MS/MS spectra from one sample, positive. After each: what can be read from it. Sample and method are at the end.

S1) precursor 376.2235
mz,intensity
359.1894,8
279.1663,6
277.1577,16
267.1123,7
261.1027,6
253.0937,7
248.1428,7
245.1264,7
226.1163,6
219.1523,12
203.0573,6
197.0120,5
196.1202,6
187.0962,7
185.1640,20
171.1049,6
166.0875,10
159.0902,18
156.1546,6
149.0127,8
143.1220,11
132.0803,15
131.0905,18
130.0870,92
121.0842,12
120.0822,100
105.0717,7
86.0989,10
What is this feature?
Fragment formulas: 187.0962 C9H15O4+, 185.1640 C10H21N2O+, 132.0803 C9H10N+, 130.0870 C6H12NO2+. Ion formula probably C20H30N3O4+. Retention time: 3.4 min.

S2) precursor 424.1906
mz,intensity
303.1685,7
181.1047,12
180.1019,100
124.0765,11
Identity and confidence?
Ion formula probably C20H30N3O5S+. This scan alone may not settle the call. Confidence 0.77. Retention time: 3.5 min.

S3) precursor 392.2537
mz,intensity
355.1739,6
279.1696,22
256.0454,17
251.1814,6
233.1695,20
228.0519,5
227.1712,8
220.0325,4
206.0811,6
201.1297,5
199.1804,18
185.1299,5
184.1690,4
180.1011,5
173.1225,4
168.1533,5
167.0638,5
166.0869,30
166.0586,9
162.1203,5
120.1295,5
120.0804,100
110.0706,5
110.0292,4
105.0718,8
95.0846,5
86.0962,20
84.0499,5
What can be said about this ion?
Fragments: 279.1696 C15H23N2O3+, 206.0811 C11H12NO3+, 199.1804 C11H23N2O+, 166.0869 C9H12NO2+, 120.0804 C8H10N+, 86.0962 C5H12N+. Ion formula probably C21H34N3O4+. Confidence 0.85. Retention time: 3.6 min.
Ranked candidates for C21H33N3O4 [M+H]+: Ile-Phe-Leu, CCC(C)C(N)C(=O)NC(Cc1ccccc1)C(=O)NC(CC(C)C)C(=O)O, p=7%; Ile-Phe-Ile, CCC(C)C(N)C(=O)NC(Cc1ccccc1)C(=O)NC(C(=O)O)C(C)CC, p=6%; Leu-Leu-Phe, CC(C)CC(N)C(=O)NC(CC(C)C)C(=O)NC(Cc1ccccc1)C(=O)O, p=6%; Leu-Phe-Leu, CC(C)CC(N)C(=O)NC(Cc1ccccc1)C(=O)NC(CC(C)C)C(=O)O, p=5%; Leu-Ile-Phe, CCC(C)C(NC(=O)C(N)CC(C)C)C(=O)NC(Cc1ccccc1)C(=O)O, p=5%; none of these, p=71%

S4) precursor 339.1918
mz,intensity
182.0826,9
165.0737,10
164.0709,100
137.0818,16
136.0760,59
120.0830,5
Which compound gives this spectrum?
Low-mass fragments fit 136.0760 C8H10NO+. Ranked ion formulas (unconfirmed): C17H27N2O5+ (40% of fragment height). Retention time: 3.6 min.

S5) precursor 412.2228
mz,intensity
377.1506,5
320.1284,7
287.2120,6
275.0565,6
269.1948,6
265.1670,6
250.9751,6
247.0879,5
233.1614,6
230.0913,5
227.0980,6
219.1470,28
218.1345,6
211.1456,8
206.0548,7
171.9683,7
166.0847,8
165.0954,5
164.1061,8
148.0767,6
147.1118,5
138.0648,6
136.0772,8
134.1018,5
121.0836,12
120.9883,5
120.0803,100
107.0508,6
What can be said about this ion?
Fragments: 320.1284 C20H18NO3+, 164.1061 C10H14NO+, 148.0767 C9H10NO+, 120.0803 C8H10N+. C23H30N3O4+; most likely C23H29N3O4 as [M+H]+. No structure assigned. Confidence 0.80. Retention time: 3.7 min.
Ranked candidates for C23H29N3O4 [M+H]+: Val-Phe-Phe, CC(C)C(N)C(=O)NC(Cc1ccccc1)C(=O)NC(Cc1ccccc1)C(=O)O, p=16%; Phe-Val-Phe, CC(C)C(NC(=O)C(N)Cc1ccccc1)C(=O)NC(Cc1ccccc1)C(=O)O, p=12%; Phe-Phe-Val, CC(C)C(NC(=O)C(Cc1ccccc1)NC(=O)C(N)Cc1ccccc1)C(=O)O, p=4%; none of these, p=68%

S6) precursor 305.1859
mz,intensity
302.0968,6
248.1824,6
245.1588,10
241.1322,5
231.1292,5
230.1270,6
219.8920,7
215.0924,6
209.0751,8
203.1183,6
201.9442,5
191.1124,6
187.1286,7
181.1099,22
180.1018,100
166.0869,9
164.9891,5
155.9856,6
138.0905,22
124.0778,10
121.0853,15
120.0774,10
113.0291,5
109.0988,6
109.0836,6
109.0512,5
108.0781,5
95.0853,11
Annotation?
Assigned ions: 180.1018 C10H14NO2+, 138.0905 C8H12NO+, 121.0853 C5H13O3+. C17H25N2O3+; most likely C17H24N2O3 as [M+H]+. No structure assigned. Confidence 0.80. Retention time: 3.7 min.

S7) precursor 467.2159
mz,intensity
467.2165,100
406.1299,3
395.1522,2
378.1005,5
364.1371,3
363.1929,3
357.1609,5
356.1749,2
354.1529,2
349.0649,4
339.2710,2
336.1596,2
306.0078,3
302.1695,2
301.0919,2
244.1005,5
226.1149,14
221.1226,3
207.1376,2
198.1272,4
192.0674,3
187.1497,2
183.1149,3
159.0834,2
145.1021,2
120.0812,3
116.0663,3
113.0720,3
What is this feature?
Ion formula probably C24H32N2NaO6+. Another ion of the same compound would help confirm this. Confidence 0.81. Retention time: 3.7 min.

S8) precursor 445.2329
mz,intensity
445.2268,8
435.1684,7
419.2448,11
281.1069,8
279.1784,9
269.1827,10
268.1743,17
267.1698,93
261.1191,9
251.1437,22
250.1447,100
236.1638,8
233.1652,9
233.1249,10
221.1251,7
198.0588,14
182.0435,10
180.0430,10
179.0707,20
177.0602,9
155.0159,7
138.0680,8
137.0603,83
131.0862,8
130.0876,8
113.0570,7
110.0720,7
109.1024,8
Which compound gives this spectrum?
Peaks explained: 267.1698 C14H23N2O3+, 250.1447 C14H20NO3+. Ion formula probably C24H33N2O6+. Confidence 0.82. Retention time: 3.7 min.
Ranked candidates for C24H32N2O6 [M+H]+: JBIR-94, COc1cc(CCC(=O)NCCCCNC(=O)CCc2ccc(O)c(OC)c2)ccc1O, p=40%; none of these, p=60%

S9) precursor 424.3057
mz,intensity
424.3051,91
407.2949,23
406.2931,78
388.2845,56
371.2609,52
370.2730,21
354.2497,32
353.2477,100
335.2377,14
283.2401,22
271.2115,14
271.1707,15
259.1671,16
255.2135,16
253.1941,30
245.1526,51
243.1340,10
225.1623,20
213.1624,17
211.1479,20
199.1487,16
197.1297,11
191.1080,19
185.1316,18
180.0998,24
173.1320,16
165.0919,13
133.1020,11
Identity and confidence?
Losses from the precursor: 2 H2O to 388.2845. Fragment formulas: 388.2845 C24H38NO3+, 370.2730 C24H36NO2+, 353.2477 C24H33O2+, 211.1479 C16H19+. Composition C24H42NO5+; not identified further. Retention time: 3.7 min.

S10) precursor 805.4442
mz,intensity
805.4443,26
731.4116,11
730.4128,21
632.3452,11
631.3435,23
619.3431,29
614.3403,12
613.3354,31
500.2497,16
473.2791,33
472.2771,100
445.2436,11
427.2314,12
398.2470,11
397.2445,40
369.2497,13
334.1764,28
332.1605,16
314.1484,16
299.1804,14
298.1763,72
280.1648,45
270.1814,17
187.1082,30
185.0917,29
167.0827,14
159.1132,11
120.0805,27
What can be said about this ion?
Losses from the precursor: C2H5NO2 to 730.4128. Low-mass fragments fit 159.1132 C7H15N2O2+, 120.0805 C8H10N+. Retention time: 3.8 min.

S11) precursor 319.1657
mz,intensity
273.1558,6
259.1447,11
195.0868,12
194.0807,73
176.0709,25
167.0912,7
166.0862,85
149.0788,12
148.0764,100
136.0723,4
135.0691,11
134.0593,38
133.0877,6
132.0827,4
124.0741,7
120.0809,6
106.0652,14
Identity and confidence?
Losses from the precursor: C2H4O2 to 259.1447. Fragments: 194.0807 C10H12NO3+, 176.0709 C10H10NO2+, 166.0862 C9H12NO2+, 148.0764 C9H10NO+, 134.0593 C8H8NO+, 106.0652 C7H8N+. C17H23N2O4+; most likely C17H22N2O4 as [M+H]+. No structure assigned. Confidence 0.86. Retention time: 3.8 min.

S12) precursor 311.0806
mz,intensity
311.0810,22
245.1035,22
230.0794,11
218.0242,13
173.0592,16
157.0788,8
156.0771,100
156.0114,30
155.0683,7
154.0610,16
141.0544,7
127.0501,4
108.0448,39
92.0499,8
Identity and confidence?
Assigned ions: 245.1035 C12H13N4O2+, 156.0771 C6H10N3O2+, 156.0114 C6H6NO2S+, 108.0448 C6H6NO+. Likely Sulfadimethoxine, COc1cc(NS(=O)(=O)c2ccc(N)cc2)nc(OC)n1 (C12H14N4O4S, [M+H]+). Confidence 0.78. Retention time: 3.8 min.
Ranked candidates for C12H14N4O4S [M+H]+: Sulfadimethoxine, COc1cc(NS(=O)(=O)c2ccc(N)cc2)nc(OC)n1, p=78%; sulphamoprine, COc1cc(OC)nc(NS(=O)(=O)c2ccc(N)cc2)n1, p=9%; Sulfadoxine, COc1ncnc(NS(=O)(=O)c2ccc(N)cc2)c1OC, p=5%; none of these, p=8%

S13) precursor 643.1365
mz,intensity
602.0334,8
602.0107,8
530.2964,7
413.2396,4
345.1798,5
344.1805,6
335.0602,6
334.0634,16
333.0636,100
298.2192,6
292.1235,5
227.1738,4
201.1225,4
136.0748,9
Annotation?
Ion formula probably C24H28N8NaO8S2+. This scan alone may not settle the call. Confidence 0.78. Retention time: 3.9 min.

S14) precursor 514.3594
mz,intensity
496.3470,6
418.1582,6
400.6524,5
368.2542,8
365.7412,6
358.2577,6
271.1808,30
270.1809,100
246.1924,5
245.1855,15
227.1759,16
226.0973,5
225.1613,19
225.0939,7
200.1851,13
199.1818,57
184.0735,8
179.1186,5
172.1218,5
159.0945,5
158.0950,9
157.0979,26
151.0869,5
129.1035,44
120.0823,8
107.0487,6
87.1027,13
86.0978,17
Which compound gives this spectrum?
C25H48N5O6+; most likely C25H47N5O6 as [M+H]+. No structure assigned. Confidence 0.76. Retention time: 3.9 min.
Ranked candidates for C25H47N5O6 [M+H]+: CCC(C)C(NC(=O)C(NC(=O)C(NC(=O)CNC(=O)C(N)C(C)C)C(C)CC)C(C)CC)C(=O)O (in silico), p=6%; CCC(C)C(N)C(=O)NC(C)C(=O)NC(C)(C)C(=O)NC(C(=O)NC(C(=O)O)C(C)CC)C(C)CC (in silico), p=4%; none of these, p=90%

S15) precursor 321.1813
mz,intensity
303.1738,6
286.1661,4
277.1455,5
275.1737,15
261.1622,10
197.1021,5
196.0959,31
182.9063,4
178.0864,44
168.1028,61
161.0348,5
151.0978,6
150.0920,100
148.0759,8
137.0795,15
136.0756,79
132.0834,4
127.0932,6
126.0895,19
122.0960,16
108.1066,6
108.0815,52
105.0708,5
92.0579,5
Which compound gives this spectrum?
Main product ions: 168.1028 C9H14NO2+, 150.0920 C9H12NO+, 136.0756 C8H10NO+, 108.0815 C7H10N+. C17H25N2O4+; most likely C17H24N2O4 as [M+H]+. No structure assigned. Confidence 0.87. Retention time: 3.9 min.

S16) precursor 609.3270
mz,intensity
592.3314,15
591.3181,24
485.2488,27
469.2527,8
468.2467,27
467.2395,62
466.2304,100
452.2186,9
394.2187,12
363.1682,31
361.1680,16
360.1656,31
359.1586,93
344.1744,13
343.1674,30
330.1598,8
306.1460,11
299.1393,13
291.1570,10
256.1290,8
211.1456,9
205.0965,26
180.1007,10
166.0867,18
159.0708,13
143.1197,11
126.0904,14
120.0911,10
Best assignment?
Losses from the precursor: H2O to 591.3181. C33H45N4O7+; most likely C33H44N4O7 as [M+H]+. No structure assigned. Retention time: 3.9 min.

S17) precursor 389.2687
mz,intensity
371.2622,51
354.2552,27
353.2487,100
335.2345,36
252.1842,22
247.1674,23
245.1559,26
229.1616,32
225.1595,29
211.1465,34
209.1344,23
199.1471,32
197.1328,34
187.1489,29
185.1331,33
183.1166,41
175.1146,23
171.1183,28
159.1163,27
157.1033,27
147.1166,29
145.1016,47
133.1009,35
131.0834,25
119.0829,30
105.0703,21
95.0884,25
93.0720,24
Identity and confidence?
Losses from the precursor: 2 H2O to 353.2487. Fragment formulas: 353.2487 C24H33O2+, 183.1166 C14H15+, 145.1016 C11H13+. C24H37O4+; most likely C24H36O4 as [M+H]+. No structure assigned. Retention time: 4.0 min.

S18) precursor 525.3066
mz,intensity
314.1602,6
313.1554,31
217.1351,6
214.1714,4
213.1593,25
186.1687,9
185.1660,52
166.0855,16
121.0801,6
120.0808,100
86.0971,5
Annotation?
C29H41N4O5+; most likely C29H40N4O5 as [M+H]+. No structure assigned. Confidence 0.78. Retention time: 4.1 min.

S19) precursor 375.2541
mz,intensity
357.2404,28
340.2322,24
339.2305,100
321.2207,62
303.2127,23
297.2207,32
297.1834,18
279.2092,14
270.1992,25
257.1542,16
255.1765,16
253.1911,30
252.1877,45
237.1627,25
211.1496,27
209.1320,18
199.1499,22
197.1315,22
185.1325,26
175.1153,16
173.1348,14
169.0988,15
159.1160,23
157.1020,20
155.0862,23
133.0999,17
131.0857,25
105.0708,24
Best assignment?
Fragment formulas: 321.2207 C23H29O+, 297.2207 C21H29O+, 185.1325 C14H17+, 155.0862 C12H11+, 131.0857 C10H11+, 105.0708 C8H9+. Ion formula probably C23H35O4+. Retention time: 4.1 min.

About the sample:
Source: Mus musculus
Instrument: impact
This injection: method: C18 RP-UHPLC, Bruker Maxis Impact, positive ESI; health: healthy; extract: methanol-water (1:1); material: caecum tissue
Title: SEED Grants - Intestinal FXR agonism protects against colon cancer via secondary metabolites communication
